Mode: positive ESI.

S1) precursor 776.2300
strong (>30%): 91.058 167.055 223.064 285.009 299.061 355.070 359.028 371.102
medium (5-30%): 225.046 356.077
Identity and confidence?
Reads as siloxane background ion. (p = 0.95). Retention 380 s.

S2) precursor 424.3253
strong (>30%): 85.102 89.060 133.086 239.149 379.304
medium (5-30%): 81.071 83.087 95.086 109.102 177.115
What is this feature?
Precursor loses CH3NO to 379.304. Fragments with one fitting formula: 109.102 C8H13+, 95.086 C7H11+, 89.060 C4H9O2+, 85.102 C6H13+. Possible markers: 89.060 (polyethylene glycol unit). Tentative formulas, best first: C21H46NO7+ (51% of fragment height). Retention 380 s.

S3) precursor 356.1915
strong (>30%): 89.060 [C4H9O2+] 133.086 283.175 [C12H27O7+ (C2H3NO2 lost)]
medium (5-30%): 81.071 138.056 151.088 177.115 [C11H15NO+•] 284.183 311.175 356.194 [precursor]
Best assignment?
Tentative composition C14H30NO9+. The call may need more than this one scan. (p = 0.59). Retention 382 s.

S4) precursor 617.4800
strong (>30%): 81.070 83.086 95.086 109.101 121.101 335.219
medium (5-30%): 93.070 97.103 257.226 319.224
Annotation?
Fragments with one fitting formula: 109.101 C8H13+, 95.086 C7H11+, 93.070 C7H9+, 83.086 C6H11+, 81.070 C6H9+. Retention 376 s.

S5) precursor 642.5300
strong (>30%): 81.070 [C6H9+] 83.086 [C6H11+] 85.103 95.086 [C7H11+] 109.101 [C8H13+] 121.103 171.014 277.216 [C18H29O2+] 313.273 [C19H37O3+] 467.372 [C28H51O5+]
Identity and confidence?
Ion C37H72NO7+, likely [M+NH4]+ of C37H68O7; structure open. (p = 0.77). Retention 377 s.

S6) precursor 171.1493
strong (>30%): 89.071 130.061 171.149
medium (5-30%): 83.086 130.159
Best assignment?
Ion C9H19N2O+, likely [M+H]+ of C9H18N2O; structure open. Retention 380 s.

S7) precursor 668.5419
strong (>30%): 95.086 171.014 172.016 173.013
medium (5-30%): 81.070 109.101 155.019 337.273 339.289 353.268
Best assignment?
Fragments with one fitting formula: 109.101 C8H13+, 95.086 C7H11+, 81.070 C6H9+. Retention 378 s.

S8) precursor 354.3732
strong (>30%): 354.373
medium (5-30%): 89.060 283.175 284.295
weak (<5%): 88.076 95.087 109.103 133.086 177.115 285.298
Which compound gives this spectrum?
[M+H]+ of C23H47NO; probably amylamine-C18:0, CCCCCCCCCCCCCCCCCC(=O)NCCCCC or a near isomer. Retention 376 s.

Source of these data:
Study organism: Homo sapiens
MS platform: Q Exactive
Preparation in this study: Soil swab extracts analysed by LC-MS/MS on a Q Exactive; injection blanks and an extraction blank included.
Sample metadata: time: 16 days since placement; setting: pine forest; material: soil beneath corpse left hip; treatment: corpse decomposition; health: post rupture
Data set: Soil from Forensics Body Decomposition Project
